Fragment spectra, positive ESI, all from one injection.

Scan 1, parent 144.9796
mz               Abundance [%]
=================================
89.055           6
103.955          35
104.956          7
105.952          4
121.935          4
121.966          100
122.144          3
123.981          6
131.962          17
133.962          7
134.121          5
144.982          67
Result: Likely inorganic or metal-containing ion. Confidence 0.80. Observed at 474 s.

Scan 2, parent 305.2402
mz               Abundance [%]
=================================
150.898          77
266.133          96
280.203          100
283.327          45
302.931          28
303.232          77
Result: Best ion formula, uncertain: C18H34NaO2+. This ion alone may not settle the call. Observed at 480 s.

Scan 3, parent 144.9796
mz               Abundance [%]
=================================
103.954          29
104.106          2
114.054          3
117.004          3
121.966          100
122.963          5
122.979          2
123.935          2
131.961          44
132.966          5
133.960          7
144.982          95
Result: Likely inorganic or metal-containing ion. Confidence 0.80. Observed at 513 s.

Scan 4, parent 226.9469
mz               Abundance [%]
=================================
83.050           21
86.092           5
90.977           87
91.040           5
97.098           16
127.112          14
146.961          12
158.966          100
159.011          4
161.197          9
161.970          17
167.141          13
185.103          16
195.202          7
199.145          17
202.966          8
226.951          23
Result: Likely inorganic or metal-containing ion. This scan alone may not settle the call. Confidence 0.69. Observed at 519 s.

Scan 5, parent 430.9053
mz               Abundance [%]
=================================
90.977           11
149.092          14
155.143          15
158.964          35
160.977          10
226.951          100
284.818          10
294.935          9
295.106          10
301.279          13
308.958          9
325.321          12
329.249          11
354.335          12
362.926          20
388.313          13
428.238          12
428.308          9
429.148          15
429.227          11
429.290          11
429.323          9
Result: Likely inorganic or metal-containing ion. This scan alone may not settle the call. Confidence 0.61. Observed at 535 s.

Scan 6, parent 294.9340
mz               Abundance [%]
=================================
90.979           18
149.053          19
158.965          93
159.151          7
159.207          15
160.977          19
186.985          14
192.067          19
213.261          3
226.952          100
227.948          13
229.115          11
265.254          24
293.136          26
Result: Likely salt cluster ion: C4H4O8Na5+. This scan alone may not settle the call. Confidence 0.86. Observed at 539 s.

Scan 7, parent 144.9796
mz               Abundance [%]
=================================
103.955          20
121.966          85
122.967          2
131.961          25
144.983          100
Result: Likely inorganic or metal-containing ion. Confidence 0.80. Observed at 546 s.

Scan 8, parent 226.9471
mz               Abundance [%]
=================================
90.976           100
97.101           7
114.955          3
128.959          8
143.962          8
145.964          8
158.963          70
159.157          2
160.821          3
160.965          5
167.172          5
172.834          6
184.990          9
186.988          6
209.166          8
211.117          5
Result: Likely inorganic or metal-containing ion. Confidence 0.80. Observed at 557 s.

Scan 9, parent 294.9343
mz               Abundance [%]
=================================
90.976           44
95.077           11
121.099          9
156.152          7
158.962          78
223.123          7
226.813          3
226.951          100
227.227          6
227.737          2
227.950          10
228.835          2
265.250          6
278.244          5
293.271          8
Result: Likely inorganic or metal-containing ion. Confidence 0.80. Observed at 570 s.

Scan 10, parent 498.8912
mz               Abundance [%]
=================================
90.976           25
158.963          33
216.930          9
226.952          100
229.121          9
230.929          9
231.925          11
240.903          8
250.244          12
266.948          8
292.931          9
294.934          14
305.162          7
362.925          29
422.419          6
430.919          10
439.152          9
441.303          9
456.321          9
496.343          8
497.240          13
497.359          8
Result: Likely inorganic or metal-containing ion. Confidence 0.80. Observed at 574 s.

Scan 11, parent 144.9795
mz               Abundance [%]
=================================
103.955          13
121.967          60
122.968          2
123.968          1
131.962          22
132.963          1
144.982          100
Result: Likely inorganic or metal-containing ion. Confidence 0.80. Observed at 581 s.

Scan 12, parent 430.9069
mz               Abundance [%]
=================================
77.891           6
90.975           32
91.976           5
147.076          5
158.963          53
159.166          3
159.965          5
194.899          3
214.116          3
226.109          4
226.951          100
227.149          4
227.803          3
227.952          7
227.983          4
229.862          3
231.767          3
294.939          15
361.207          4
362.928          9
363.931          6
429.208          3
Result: Likely inorganic or metal-containing ion. Confidence 0.80. Observed at 596 s.

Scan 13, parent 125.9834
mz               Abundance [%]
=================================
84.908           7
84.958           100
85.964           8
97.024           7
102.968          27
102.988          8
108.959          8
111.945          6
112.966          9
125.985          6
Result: Likely inorganic or metal-containing ion. Confidence 0.80. Observed at 599 s.

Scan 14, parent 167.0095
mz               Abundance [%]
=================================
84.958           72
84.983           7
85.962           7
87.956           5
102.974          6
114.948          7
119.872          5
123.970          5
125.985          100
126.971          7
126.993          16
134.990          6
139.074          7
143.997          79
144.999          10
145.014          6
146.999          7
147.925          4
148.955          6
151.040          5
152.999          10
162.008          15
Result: Likely calcium adduct ion: CaC3H8N2O2Na+. Confidence 0.61. Observed at 599 s.

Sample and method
Organism or sample type: Homo sapiens
Mass spectrometer: maXis
Study design: Molecular traces left on hands and phones were sampled from volunteers, repeated 4 months after a first collection. The study asks how stable personal skin and lifestyle chemistry is on hands and phones over time.
Extract: ethanol-water (1:1)
Material: hand skin swab
Time: 4 months after first collection (Time2)
Method: maXis Impact, ESI positive
Project: Trace detection 10 volunteers 4 months later Time2
